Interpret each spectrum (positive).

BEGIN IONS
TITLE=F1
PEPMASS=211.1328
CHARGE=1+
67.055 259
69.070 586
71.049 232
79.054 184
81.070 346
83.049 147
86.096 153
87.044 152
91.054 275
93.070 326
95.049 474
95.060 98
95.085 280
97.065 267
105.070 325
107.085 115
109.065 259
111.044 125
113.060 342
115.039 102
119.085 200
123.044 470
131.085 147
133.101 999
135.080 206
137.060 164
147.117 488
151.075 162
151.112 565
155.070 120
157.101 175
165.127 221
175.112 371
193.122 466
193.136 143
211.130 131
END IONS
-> Neutral losses: H2O to 193.122, 2 H2O to 175.112, C2H4O2 to 151.112, CH2O2 + H2O to 147.117. By mass alone: 147.117 C11H15+, 133.101 C10H13+, 119.085 C9H11+, 115.039 C5H7O3+, 107.085 C8H11+, 105.070 C8H9+, 95.085 C7H11+, 93.070 C7H9+, 91.054 C7H7+, 87.044 C4H7O2+, 86.096 C5H12N+, 81.070 C6H9+, 79.054 C6H7+, 71.049 C4H7O+, 69.070 C5H9+, 67.055 C5H7+. Often a marker: 91.054 (benzyl or tropylium), 86.096 (leucine or isoleucine immonium); isomers are possible. Formula: undetermined. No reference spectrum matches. Eluted at 119 s.

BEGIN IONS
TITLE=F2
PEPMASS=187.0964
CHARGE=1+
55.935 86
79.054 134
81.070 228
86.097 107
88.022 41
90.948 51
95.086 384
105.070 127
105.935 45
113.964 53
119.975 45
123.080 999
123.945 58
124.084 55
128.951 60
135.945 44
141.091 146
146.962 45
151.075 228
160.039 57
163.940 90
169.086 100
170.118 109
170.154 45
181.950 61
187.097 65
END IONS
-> Neutral losses: H2O to 169.086, 2 H2O to 151.075, CH2O2 to 141.091, CH2O2 + H2O to 123.080. By mass alone: 95.086 C7H11+, 81.070 C6H9+, 79.054 C6H7+. Formula: undetermined. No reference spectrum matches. Eluted at 80 s.

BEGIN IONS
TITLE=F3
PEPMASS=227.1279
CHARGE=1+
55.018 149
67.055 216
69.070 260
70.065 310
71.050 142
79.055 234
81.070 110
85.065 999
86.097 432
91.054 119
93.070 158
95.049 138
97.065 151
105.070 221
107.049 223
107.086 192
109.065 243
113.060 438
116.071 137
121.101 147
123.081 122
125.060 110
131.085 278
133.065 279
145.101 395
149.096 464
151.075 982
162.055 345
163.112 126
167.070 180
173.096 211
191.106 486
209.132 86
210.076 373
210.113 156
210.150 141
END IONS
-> Neutral losses: 2 H2O to 191.106, 3 H2O to 173.096, CH2O2 + H2O to 163.112, C6H10O4 to 81.070. By mass alone: 163.112 C11H15O+, 149.096 C10H13O+, 123.081 C8H11O+, 121.101 C9H13+, 107.086 C8H11+, 105.070 C8H9+, 95.049 C6H7O+, 93.070 C7H9+, 91.054 C7H7+, 86.097 C5H12N+, 85.065 C5H9O+, 81.070 C6H9+, 79.055 C6H7+, 71.050 C4H7O+, 70.065 C4H8N+, 69.070 C5H9+, 67.055 C5H7+, 55.018 C3H3O+. Often a marker: 86.097 (leucine or isoleucine immonium), 70.065 (proline immonium); isomers are possible. Formula: undetermined. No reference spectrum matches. Eluted at 82 s.

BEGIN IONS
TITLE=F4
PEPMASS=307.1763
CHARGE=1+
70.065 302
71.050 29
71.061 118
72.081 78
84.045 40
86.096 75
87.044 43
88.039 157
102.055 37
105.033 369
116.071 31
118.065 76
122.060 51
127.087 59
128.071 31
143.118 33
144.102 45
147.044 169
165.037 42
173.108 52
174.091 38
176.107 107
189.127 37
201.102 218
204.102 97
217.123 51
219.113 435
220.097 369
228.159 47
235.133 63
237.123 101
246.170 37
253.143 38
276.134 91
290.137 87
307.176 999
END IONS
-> Tentatively CN=C(NC)NCCCC(NC(=O)c1ccccc1)C(=O)O (C15H22N4O3, [M+H]+). Eluted at 102 s.
Ranked candidates for C15H22N4O3 [M+H]+: CN=C(NC)NCCCC(NC(=O)c1ccccc1)C(=O)O 0.57; not listed 0.43
Fragment ions: 307.176: C15H23N4O3+ precursor; 276.134: C14H18N3O3+ loss of CH5N; 237.123: C12H17N2O3+ loss of C3H6N2; 220.097: C12H14NO3+ loss of C3H9N3; 219.113: C12H15N2O2+ loss of C3H8N2O; 204.102: C12H14NO2+; 201.102: C12H13N2O+; 189.127: C13H17O+; 176.107: C11H14NO+; 174.091: C11H12NO+; 173.108: C11H13N2+; 147.044: C9H7O2+; 144.102: C7H14NO2+; 143.118: C7H15N2O+; 128.071: C6H10NO2+; 127.087: C6H11N2O+; 122.060: C7H8NO+; 118.065: C8H8N+; 116.071: C5H10NO2+; 105.033: C7H5O+; 102.055: C4H8NO2+; 88.039: C3H6NO2+; 87.044: C4H7O2+; 86.096: C5H12N+; 84.045: C4H6NO+; 72.081: C4H10N+; 71.061: C3H7N2+; 71.050: C4H7O+; 70.065: C4H8N+

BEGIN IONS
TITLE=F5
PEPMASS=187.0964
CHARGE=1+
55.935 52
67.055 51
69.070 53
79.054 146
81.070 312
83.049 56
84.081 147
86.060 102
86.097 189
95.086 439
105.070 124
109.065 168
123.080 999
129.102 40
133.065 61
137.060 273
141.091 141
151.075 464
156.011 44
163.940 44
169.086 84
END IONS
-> Neutral losses: 2 H2O to 151.075, CH2O2 to 141.091, CH2O2 + H2O to 123.080. By mass alone: 95.086 C7H11+, 84.081 C5H10N+, 83.049 C5H7O+, 81.070 C6H9+, 79.054 C6H7+, 69.070 C5H9+, 67.055 C5H7+. Formula: undetermined. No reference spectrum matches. Eluted at 100 s.

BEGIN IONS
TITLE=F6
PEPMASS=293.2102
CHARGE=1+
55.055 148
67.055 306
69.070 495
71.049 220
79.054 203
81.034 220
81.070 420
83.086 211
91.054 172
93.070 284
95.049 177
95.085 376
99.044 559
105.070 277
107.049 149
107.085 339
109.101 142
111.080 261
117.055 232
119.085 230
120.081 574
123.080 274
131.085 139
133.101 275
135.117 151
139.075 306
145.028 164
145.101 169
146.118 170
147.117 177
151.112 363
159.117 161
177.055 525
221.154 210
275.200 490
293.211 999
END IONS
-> Neutral losses: H2O to 275.200. By mass alone: 159.117 C12H15+, 147.117 C11H15+, 145.101 C11H13+, 135.117 C10H15+, 133.101 C10H13+, 131.085 C10H11+, 119.085 C9H11+, 117.055 C5H9O3+, 109.101 C8H13+, 107.085 C8H11+, 105.070 C8H9+, 95.085 C7H11+, 93.070 C7H9+, 91.054 C7H7+, 83.086 C6H11+, 81.070 C6H9+, 79.054 C6H7+, 71.049 C4H7O+, 69.070 C5H9+, 67.055 C5H7+, 55.055 C4H7+. Often a marker: 91.054 (benzyl or tropylium); isomers are possible. Formula: undetermined. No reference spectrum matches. Eluted at 144 s.

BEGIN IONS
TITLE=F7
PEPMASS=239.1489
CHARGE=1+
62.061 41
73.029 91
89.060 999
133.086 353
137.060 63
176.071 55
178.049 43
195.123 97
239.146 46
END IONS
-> Likely pentaethylene glycol, OCCOCCOCCOCCOCCO (C10H22O6, [M+H]+). Likely class: Organooxygen compounds. Eluted at 89 s.
Ranked candidates for C10H22O6 [M+H]+: pentaethylene glycol, OCCOCCOCCOCCOCCO 0.85; not listed 0.15
Fragment ions: 195.123: C8H19O5+ loss of C2H4O; 137.060: C8H9O2+; 133.086: C6H13O3+ from *CCOCCOCCO; 89.060: C4H9O2+ from *CCOCCO; 73.029: C3H5O2+

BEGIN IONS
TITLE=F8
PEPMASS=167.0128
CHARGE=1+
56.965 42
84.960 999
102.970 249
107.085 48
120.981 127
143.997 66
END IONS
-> Likely inorganic or metal-containing ion. Eluted at 95 s.

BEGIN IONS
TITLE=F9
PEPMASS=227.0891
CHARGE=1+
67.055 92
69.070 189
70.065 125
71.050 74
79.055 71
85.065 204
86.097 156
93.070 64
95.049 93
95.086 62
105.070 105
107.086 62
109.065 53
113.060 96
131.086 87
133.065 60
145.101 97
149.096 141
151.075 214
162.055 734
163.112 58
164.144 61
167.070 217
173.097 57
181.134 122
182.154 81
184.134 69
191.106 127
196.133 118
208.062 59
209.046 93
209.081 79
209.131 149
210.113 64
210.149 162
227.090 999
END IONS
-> By mass alone: 113.060 C6H9O2+, 95.086 C7H11+, 85.065 C5H9O+, 71.050 C4H7O+, 70.065 C4H8N+, 69.070 C5H9+, 67.055 C5H7+. Often a marker: 70.065 (proline immonium); isomers are possible. Formula: undetermined. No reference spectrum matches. Eluted at 86 s.

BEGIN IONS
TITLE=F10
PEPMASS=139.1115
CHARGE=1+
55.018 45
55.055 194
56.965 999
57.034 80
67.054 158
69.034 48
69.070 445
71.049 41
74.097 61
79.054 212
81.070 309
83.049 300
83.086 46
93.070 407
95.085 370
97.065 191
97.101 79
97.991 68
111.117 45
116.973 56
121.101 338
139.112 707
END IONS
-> Ion formula C9H15O+; adduct and structure open. Eluted at 161 s.
Ranked candidates: Trans,cis-2,6-Nonadienal, CCC=CCCC=CC=O as [M+H]+ 0.10; 4-Hydroxynonenal, CCCCCC(O)C=CC=O as [M+H-H2O]+ 0.05; 2-prop-2-enylcyclohexan-1-one, C=CCC1CCCCC1=O as [M+H]+ 0.03; not listed 0.82
Fragment ions: 139.112: C9H15O+ precursor; 121.101: C9H13+ loss of H2O; 111.117: C8H15+ loss of CO; 97.101: C7H13+ loss of C2H2O; 97.065: C6H9O+ loss of C3H6; 95.085: C7H11+ loss of C2H4O; 93.070: C7H9+ loss of C2H6O; 83.086: C6H11+ loss of C3H4O; 83.049: C5H7O+ loss of C4H8; 81.070: C6H9+ loss of C3H6O; 79.054: C6H7+ loss of C3H8O; 71.049: C4H7O+ loss of C5H8; 69.070: C5H9+ loss of C4H6O; 69.034: C4H5O+ loss of C5H10; 67.054: C5H7+ loss of C4H8O; 57.034: C3H5O+ loss of C6H10; 55.055: C4H7+ loss of C5H8O; 55.018: C3H3O+ loss of C6H12

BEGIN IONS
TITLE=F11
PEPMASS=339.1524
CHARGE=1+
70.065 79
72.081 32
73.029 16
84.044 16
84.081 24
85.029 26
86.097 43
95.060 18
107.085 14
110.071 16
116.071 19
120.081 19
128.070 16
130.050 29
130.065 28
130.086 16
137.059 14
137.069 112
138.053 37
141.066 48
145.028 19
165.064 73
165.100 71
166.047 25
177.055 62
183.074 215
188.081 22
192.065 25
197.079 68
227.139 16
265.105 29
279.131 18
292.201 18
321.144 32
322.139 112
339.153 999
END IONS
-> Tentative composition C14H24N2NaO6+. Eluted at 101 s.
Fragment ions: 339.153: C14H24N2NaO6+ precursor; 279.131: C12H20N2NaO4+ loss of C2H4O2; 265.105: C12H18NaO5+ loss of C2H6N2O; 227.139: C11H19N2O3+; 197.079: C8H14NaO4+; 188.081: C10H13NaO2+•; 183.074: C6H12N2NaO3+; 177.055: C10H9O3+; 166.047: C6H9NNaO3+; 165.100: C7H14N2NaO+; 165.064: C6H10N2NaO2+; 145.028: C9H5O2+; 141.066: C6H9N2O2+; 138.053: C5H9NNaO2+; 137.069: C5H10N2NaO+; 137.059: C8H9O2+; 130.086: C6H12NO2+; 130.065: C9H8N+; 130.050: C5H8NO3+; 128.070: C6H10NO2+; 120.081: C8H10N+; 116.071: C5H10NO2+; 107.085: C8H11+; 95.060: C5H7N2+; 86.097: C5H12N+; 85.029: C4H5O2+; 84.081: C5H10N+; 84.044: C4H6NO+; 73.029: C3H5O2+; 72.081: C4H10N+; 70.065: C4H8N+

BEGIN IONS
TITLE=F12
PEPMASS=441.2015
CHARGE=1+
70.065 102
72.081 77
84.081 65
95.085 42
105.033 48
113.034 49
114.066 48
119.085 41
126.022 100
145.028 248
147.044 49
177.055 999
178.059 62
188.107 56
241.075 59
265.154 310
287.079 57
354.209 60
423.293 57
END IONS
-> Likely Diferuloyl putrescine, COc1cc(C=CC(=O)NCCCCNC(=O)C=Cc2ccc(O)c(OC)c2)ccc1O (C24H28N2O6, [M+H]+). Eluted at 151 s.
Ranked candidates for C24H28N2O6 [M+H]+: Diferuloyl putrescine, COc1cc(C=CC(=O)NCCCCNC(=O)C=Cc2ccc(O)c(OC)c2)ccc1O 0.90; not listed 0.10
Fragment ions: 265.154: C14H21N2O3+ from *NCCCCNC(=O)C=Cc1ccc(O)c(OC)c1; 241.075: C17H9N2+; 188.107: C12H14NO+; 177.055: C10H9O3+ feruloyl acylium; 147.044: C9H7O2+ coumaroyl acylium; 145.028: C9H5O2+; 119.085: C9H11+; 113.034: C4H5N2O2+; 105.033: C7H5O+; 95.085: C7H11+; 84.081: C5H10N+; 72.081: C4H10N+; 70.065: C4H8N+

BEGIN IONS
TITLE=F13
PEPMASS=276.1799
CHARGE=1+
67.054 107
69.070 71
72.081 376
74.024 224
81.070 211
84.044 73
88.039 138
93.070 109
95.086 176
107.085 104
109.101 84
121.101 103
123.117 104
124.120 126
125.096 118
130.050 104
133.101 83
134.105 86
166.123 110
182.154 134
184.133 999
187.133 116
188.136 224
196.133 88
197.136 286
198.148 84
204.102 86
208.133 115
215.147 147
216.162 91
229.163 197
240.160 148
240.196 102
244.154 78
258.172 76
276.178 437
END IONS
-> Tentative composition C13H26NO5+. Eluted at 127 s.
Ranked candidates: NC(=O)CCCCCCCCC(=O)OCC(O)CO as [M+H]+ (in silico) 0.11; (6-acetyloxy-3,4,5-trimethyloxan-2-yl)methyl acetate, CC(=O)OCC1OC(OC(C)=O)C(C)C(C)C1C as [M+NH4]+ 0.04; not listed 0.85
Fragment ions: 276.178: C13H26NO5+ precursor; 244.154: C12H22NO4+ loss of CH4O; 240.160: C13H22NO3+ loss of 2 H2O; 208.133: C12H18NO2+ loss of CH8O3; 198.148: C11H20NO2+ loss of C2H6O3; 196.133: C11H18NO2+ loss of C2H8O3; 187.133: C10H19O3+ loss of C3H7NO2; 184.133: C10H18NO2+ loss of C3H8O3; 182.154: C11H20NO+ loss of C2H6O4; 166.123: C10H16NO+; 133.101: C10H13+; 130.050: C5H8NO3+; 125.096: C8H13O+; 123.117: C9H15+; 121.101: C9H13+; 109.101: C8H13+; 107.085: C8H11+; 95.086: C7H11+; 93.070: C7H9+; 88.039: C3H6NO2+; 84.044: C4H6NO+; 81.070: C6H9+; 74.024: C2H4NO2+; 72.081: C4H10N+; 69.070: C5H9+; 67.054: C5H7+

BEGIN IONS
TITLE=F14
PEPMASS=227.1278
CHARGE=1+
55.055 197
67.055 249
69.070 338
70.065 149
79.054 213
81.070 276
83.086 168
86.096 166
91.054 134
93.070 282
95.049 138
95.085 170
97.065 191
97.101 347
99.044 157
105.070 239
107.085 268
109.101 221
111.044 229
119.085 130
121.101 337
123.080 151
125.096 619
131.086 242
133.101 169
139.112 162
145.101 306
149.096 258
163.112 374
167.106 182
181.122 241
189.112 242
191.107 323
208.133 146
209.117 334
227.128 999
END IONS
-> Neutral losses: H2O to 209.117, 2 H2O to 191.107, CH2O2 + H2O to 163.112, C6H10O4 to 81.070. By mass alone: 149.096 C10H13O+, 139.112 C9H15O+, 133.101 C10H13+, 121.101 C9H13+, 119.085 C9H11+, 109.101 C8H13+, 107.085 C8H11+, 105.070 C8H9+, 97.101 C7H13+, 95.085 C7H11+, 93.070 C7H9+, 91.054 C7H7+, 86.096 C5H12N+, 83.086 C6H11+, 81.070 C6H9+, 79.054 C6H7+, 70.065 C4H8N+, 69.070 C5H9+, 67.055 C5H7+, 55.055 C4H7+. Often a marker: 91.054 (benzyl or tropylium), 86.096 (leucine or isoleucine immonium), 70.065 (proline immonium); isomers are possible. Formula: undetermined. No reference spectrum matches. Eluted at 136 s.

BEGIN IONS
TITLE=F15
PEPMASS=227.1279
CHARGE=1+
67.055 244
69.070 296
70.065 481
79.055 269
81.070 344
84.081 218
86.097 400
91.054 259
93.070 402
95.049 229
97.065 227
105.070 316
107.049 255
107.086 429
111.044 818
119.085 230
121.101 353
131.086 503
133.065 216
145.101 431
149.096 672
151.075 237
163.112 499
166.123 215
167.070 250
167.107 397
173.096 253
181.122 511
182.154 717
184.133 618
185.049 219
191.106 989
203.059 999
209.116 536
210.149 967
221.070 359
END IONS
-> Neutral losses: 2 H2O to 191.106, CH2O2 to 181.122, C2H4O2 to 167.107, CH2O2 + H2O to 163.112. By mass alone: 166.123 C10H16NO+, 163.112 C11H15O+, 149.096 C10H13O+, 121.101 C9H13+, 119.085 C9H11+, 107.086 C8H11+, 107.049 C7H7O+, 105.070 C8H9+, 97.065 C6H9O+, 93.070 C7H9+, 91.054 C7H7+, 86.097 C5H12N+, 84.081 C5H10N+, 81.070 C6H9+, 79.055 C6H7+, 70.065 C4H8N+, 69.070 C5H9+, 67.055 C5H7+. Often a marker: 91.054 (benzyl or tropylium), 86.097 (leucine or isoleucine immonium), 84.081 (lysine or pipecolate immonium); isomers are possible. Formula: undetermined. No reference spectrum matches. Eluted at 97 s.

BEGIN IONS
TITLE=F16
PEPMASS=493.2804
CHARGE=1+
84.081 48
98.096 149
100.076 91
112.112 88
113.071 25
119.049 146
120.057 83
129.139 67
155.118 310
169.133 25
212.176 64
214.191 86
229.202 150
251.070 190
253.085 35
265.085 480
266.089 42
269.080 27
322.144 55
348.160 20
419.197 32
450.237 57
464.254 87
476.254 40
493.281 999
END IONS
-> Tentatively O=C1C2c3cc(ccc3OC2c2ccc(O)cc2)C2CC(O)=NCCCN1CCCCNCCCN2 or a related isomer (C28H36N4O4, [M+H]+). Eluted at 117 s.
Ranked candidates for C28H36N4O4 [M+H]+: O=C1C2c3cc(ccc3OC2c2ccc(O)cc2)C2CC(O)=NCCCN1CCCCNCCCN2 0.35; O=C1CC2NCCCNCCCCN(CCCN1)C(=O)C=Cc1ccc(O)c(c1)Oc1ccc2cc1 0.12; O=C1CC2NCCCNCCCCN(CCCN1)C(=O)C1c3c(cccc32)OC1c1ccc(O)cc1 0.11; O=C1CC2NCCCCNCCCN(CCCN1)C(=O)C1c3cc2ccc3OC1c1ccc(O)cc1 0.06; not listed 0.36
Fragment ions: 493.281: C28H37N4O4+ precursor; 476.254: C28H34N3O4+ loss of NH3; 464.254: C27H34N3O4+ loss of CH3N; 450.237: C26H32N3O4+ loss of C2H5N; 419.197: C25H27N2O4+ loss of C3H10N2; 348.160: C22H22NO3+; 322.144: C20H20NO3+; 269.080: C16H13O4+; 265.085: C17H13O3+; 253.085: C16H13O3+; 251.070: C16H11O3+; 229.202: C11H25N4O+; 214.191: C11H24N3O+; 212.176: C11H22N3O+; 169.133: C9H17N2O+; 155.118: C8H15N2O+; 129.139: C7H17N2+; 120.057: C8H8O+•; 119.049: C8H7O+; 113.071: C5H9N2O+; 112.112: C7H14N+; 100.076: C5H10NO+; 98.096: C6H12N+; 84.081: C5H10N+

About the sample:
Source given for the study: environmental samples
Instrument: Q Exactive
Preparation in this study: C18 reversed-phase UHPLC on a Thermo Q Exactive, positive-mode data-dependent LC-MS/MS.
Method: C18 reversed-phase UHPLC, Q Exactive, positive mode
Project: EMP 500 Metabolomics
Repository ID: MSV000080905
